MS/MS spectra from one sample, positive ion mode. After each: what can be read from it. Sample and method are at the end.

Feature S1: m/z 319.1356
[201.0737,3] [C7H14NaO5+] [301.1175,3] [319.1359,100] [C12H24NaO8+ precursor]
ID: Ion formula probably C12H24NaO8+. RT 5.4 min.

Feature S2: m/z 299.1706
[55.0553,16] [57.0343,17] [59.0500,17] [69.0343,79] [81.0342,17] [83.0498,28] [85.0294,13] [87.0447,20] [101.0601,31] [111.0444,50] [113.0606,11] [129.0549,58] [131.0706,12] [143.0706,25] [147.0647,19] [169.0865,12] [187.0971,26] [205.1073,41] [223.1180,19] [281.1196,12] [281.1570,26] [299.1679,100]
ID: Formula candidates: C13H23N4O4+ 0.14. By mass alone: 87.0447 C4H7O2+, 85.0294 C4H5O2+, 83.0498 C5H7O+, 81.0342 C5H5O+, 69.0343 C4H5O+, 59.0500 C3H7O+, 57.0343 C3H5O+. RT 5.4 min.

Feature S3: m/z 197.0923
[55.0551,2] [C4H7+] [72.0813,2] [C4H10N+] [82.0657,2] [C5H8N+] [93.0578,5] [C6H7N+•] [94.0656,4] [C6H8N+] [107.0605,4] [C6H7N2+ (C3H6O3 lost)] [108.0811,4] [C7H10N+ (C2H3NO3 lost)] [109.0763,2] [C6H9N2+ (C3H4O3 lost)] [110.0969,3] [C7H12N+ (C2HNO3 lost)] [111.0559,2] [C5H7N2O+ (C4H6O2 lost)] [121.0764,13] [C7H9N2+ (C2H4O3 lost)] [125.0476,2] [133.0759,3] [C8H9N2+ (CH2O2 + H2O lost)] [151.0867,6] [C8H11N2O+ (CH2O2 lost)] [151.1227,5] [153.0659,4] [C7H9N2O2+ (C2H4O lost)] [153.1387,36] [154.0861,7] [C8H12NO2+ (HNCO lost)] [167.0813,6] [C8H11N2O2+ (CH2O lost)] [179.0823,9] [C9H11N2O2+ (H2O lost)] [180.0651,4] [C9H10NO3+ (NH3 lost)] [197.0922,100] [C9H13N2O3+ precursor]
ID: Ion formula probably C9H13N2O3+. RT 5.4 min.

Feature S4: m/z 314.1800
[55.0553,3] [57.0344,13] [C3H5O+] [59.0500,10] [C3H7O+] [75.0449,5] [C3H7O2+] [81.0344,3] [83.0498,2] [85.0291,16] [C4H5O2+] [87.0448,6] [C4H7O2+] [97.0288,6] [C5H5O2+] [101.0603,22] [C5H9O2+] [113.0604,6] [C6H9O2+] [119.0708,6] [C5H11O3+] [131.0706,7] [C6H11O3+] [143.0705,100] [C7H11O3+] [149.0813,4] [C6H13O4+] [161.0810,27] [C7H13O4+] [167.0702,4] [C9H11O3+] [185.0809,17] [C9H13O4+] [243.1225,7] [C12H19O5+ (H9NO3 lost)] [261.1321,8] [279.1446,11] [C12H23O7+ (H2O + NH3 lost)] [297.1547,40] [C12H25O8+ (NH3 lost)]
ID: Ion formula probably C12H28NO8+. Another ion of the same compound would help confirm this. RT 5.4 min.

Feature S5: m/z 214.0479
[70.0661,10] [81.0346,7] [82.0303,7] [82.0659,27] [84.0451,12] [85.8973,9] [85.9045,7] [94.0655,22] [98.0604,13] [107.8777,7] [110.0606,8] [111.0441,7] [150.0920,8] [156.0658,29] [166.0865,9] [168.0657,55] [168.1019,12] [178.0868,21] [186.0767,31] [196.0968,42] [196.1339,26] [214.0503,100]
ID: By mass alone: 110.0606 C6H8NO+, 94.0655 C6H8N+, 84.0451 C4H6NO+, 81.0346 C5H5O+, 70.0661 C4H8N+. Commonly read as 84.0451 (glutamate or glutamine fragment), 70.0661 (proline immonium), though other structures fit. RT 5.5 min.

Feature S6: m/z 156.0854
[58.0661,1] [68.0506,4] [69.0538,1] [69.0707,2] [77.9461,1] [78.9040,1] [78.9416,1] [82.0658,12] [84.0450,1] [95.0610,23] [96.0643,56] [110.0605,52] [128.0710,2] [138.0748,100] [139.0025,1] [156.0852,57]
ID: Composition C7H11N2O2+; not identified further. The selected precursor is its M+1 isotope peak. RT 5.8 min.

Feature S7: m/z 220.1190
[59.0501,1] [C3H7O+] [60.0453,2] [C2H6NO+] [67.0551,1] [C5H7+] [72.0452,1] [C3H6NO+] [72.0815,5] [C4H10N+] [73.0850,3] [86.0971,2] [87.1005,2] [90.0556,12] [95.0496,1] [116.0347,2] [119.0352,4] [C5H3N4+] [121.0513,2] [C5H5N4+ (C5H9NO lost)] [136.0618,3] [C5H6N5+ (C5H8O lost)] [148.0618,22] [C6H6N5+ (C4H8O lost)] [160.0619,1] [C7H6N5+ (C3H8O lost)] [174.1128,1] [174.1322,2] [184.0971,4] [185.0811,1] [202.1082,8] [C10H12N5+ (H2O lost)] [220.1192,100] [C10H14N5O+ precursor]
ID: Tentatively Zeatin, CC(=CCNc1nc[nH]c2ncnc1-2)CO (C10H13N5O, [M+H]+). RT 5.9 min.
Chance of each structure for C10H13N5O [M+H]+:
  Zeatin, CC(=CCNc1nc[nH]c2ncnc1-2)CO 58%
  other 42%

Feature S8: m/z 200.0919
[70.0658,2] [84.0814,1] [86.0972,1] [94.0659,6] [C6H8N+] [108.0450,1] [109.0526,2] [114.0669,3] [118.0654,1] [120.0813,1] [122.0602,13] [C7H8NO+ (C2H6O3 lost)] [123.0677,2] [126.0552,72] [C6H8NO2+ (C3H6O2 lost)] [135.0676,1] [136.0760,10] [C8H10NO+ (CH2O2 + H2O lost)] [142.0858,1] [146.0602,1] [152.0706,5] [C8H10NO2+ (CH4O2 lost)] [154.0862,5] [C8H12NO2+ (CH2O2 lost)] [164.0707,12] [C9H10NO2+ (2 H2O lost)] [172.0906,4] [182.0811,23] [C9H12NO3+ (H2O lost)] [200.0917,100] [C9H14NO4+ precursor]
ID: C9H14NO4+; most likely C9H13NO4 as [M+H]+. No structure assigned. RT 5.9 min.
Chance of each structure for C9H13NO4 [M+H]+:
  Cc1ncc(CO)c(C(O)CO)c1O (in silico) 15%
  1-(3-hydroxy-6-methyl-2-pyridinyl)propane-1,2,3-triol, Cc1ccc(O)c(C(O)C(O)CO)n1 5%
  CC(=O)C1=CC(=O)CC(O)C(CO)N1 4%
  other 76%

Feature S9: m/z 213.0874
[58.9386,1] [70.0659,30] [C4H8N+] [72.0819,1] [77.9473,1] [86.1226,2] [88.0766,1] [95.0612,1] [98.0606,1] [109.0768,1] [121.0765,1] [125.0712,38] [C6H9N2O+ (C3H4O3 lost)] [138.0795,1] [153.0659,9] [C7H9N2O2+ (C2H4O2 lost)] [153.1019,1] [169.0971,2] [170.0812,2] [195.0766,100] [C9H11N2O3+ (H2O lost)] [196.0616,2]
ID: Tentatively O=C(O)CC1NC(=O)C2CCCN2C1=O or a related isomer (C9H12N2O4, [M+H]+). Class: Carboxylic acids and derivatives. RT 6.0 min.
Chance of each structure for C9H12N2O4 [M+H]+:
  O=C(O)CC1NC(=O)C2CCCN2C1=O 57%
  other 43%

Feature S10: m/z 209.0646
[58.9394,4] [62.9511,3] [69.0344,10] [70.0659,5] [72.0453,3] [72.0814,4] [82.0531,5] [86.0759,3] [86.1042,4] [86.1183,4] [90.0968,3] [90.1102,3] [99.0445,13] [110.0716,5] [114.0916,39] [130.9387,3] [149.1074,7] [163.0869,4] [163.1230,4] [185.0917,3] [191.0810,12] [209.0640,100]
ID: By mass alone: 99.0445 C5H7O2+, 72.0453 C3H6NO+, 69.0344 C4H5O+. RT 6.1 min.

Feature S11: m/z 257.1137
[80.0502,10] [C5H6N+] [82.0657,4] [C5H8N+] [108.0447,23] [C6H6NO+] [125.0711,23] [C6H9N2O+] [127.0390,15] [C6H7O3+] [128.0426,18] [130.0504,9] [C5H8NO3+] [131.0536,4] [132.0448,4] [C8H6NO+] [152.0708,18] [C8H10NO2+] [154.0863,12] [C8H12NO2+] [179.0825,14] [C9H11N2O2+ (C2H6O3 lost)] [180.0655,46] [C9H10NO3+ (C2H7NO2 lost)] [194.0807,21] [C10H12NO3+ (CH5NO2 lost)] [197.0923,52] [C9H13N2O3+ (C2H4O2 lost)] [204.0654,21] [C11H10NO3+ (2 H2O + NH3 lost)] [221.0922,9] [C11H13N2O3+ (2 H2O lost)] [222.0522,4] [222.0761,79] [C11H12NO4+ (H2O + NH3 lost)] [239.1048,4] [240.0856,13] [257.1138,100] [C11H17N2O5+ precursor]
ID: C11H17N2O5+; most likely C11H16N2O5 as [M+H]+. No structure assigned. The spectrum may be mixed. RT 6.2 min.
Chance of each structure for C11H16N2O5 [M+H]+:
  1-(beta-Ribofuranosyl)-1,4-dihydronicotinamide, NC(=O)C1=CN(C2OC(CO)C(O)C2O)C=CC1 46%
  NC(=O)C1(C2OC(CO)C(O)C2O)C=CC=CN1 6%
  NC(=O)C1=CN(C2(O)COC(CO)C2O)C=CC1 4%
  other 44%

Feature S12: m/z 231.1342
[56.0506,2] [58.0660,8] [C3H8N+] [70.0661,4] [C4H8N+] [72.0818,2] [74.0246,2] [84.0814,15] [C5H10N+] [88.0764,100] [C4H10NO+] [118.0655,4] [123.0926,6] [C7H11N2+] [130.0654,12] [C9H8N+] [143.0731,16] [C10H9N+•] [144.0810,2] [146.0603,2] [154.0656,4] [158.0966,53] [168.0808,8] [168.1384,14] [188.0706,18] [195.0659,2] [213.1239,14] [C10H17N2O3+ (H2O lost)] [214.0863,22] [231.1343,43] [C10H19N2O4+ precursor]
ID: Ion formula probably C10H19N2O4+. The spectrum may be mixed. RT 6.3 min.

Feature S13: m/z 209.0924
[68.0503,7] [C4H6N+] [69.0343,2] [C4H5O+] [78.8883,1] [78.9105,1] [78.9443,1] [78.9678,1] [87.0448,7] [C4H7O2+] [95.0606,1] [C5H7N2+] [96.0447,1] [C5H6NO+] [99.0446,3] [C5H7O2+] [105.0451,1] [C6H5N2+] [109.9165,1] [110.0724,1] [117.0549,1] [C5H9O3+ (C5H4N2 lost)] [123.0554,12] [C6H7N2O+ (C4H6O2 lost)] [136.0752,1] [C8H10NO+ (C2H3NO2 lost)] [147.0641,1] [163.1116,1] [166.0868,1] [C9H12NO2+ (HNCO lost)] [181.0982,1] [C9H13N2O2+ (CO lost)] [191.1104,1] [209.0921,100] [C10H13N2O3+ precursor]
ID: C10H13N2O3+; most likely C8H9NO3 as [M+CH3CN+H]+. No structure assigned. Another ion of the same compound would help confirm this. RT 6.6 min.

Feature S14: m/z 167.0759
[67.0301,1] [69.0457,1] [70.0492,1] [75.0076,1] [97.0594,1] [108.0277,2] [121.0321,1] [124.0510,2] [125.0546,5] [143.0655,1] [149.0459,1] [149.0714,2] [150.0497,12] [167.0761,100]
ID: Composition C6H8N5O+; not identified further. The selected precursor is its M+1 isotope peak. RT 6.6 min.

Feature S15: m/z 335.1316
[243.0838,1] [C9H16NaO6+ (C3H8O3 lost)] [300.3669,1] [335.1309,100] [C12H24NaO9+ precursor]
ID: C12H24NaO9+; most likely C12H24O9 as [M+Na]+. No structure assigned. Another ion of the same compound would help confirm this. RT 6.7 min.

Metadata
Source: Homo sapiens
Mass spectrometer: Thermo Q Exactive HF hybrid Orbitrap
Clinical group: not peanut allergic (tolerant)
Material: feces
Sample metadata: chromatography: HILIC; SeQuant ZIC-pHILIC (150 x 2.1 mm,5um); allergic infant: Tolerant 8 yrs
Title: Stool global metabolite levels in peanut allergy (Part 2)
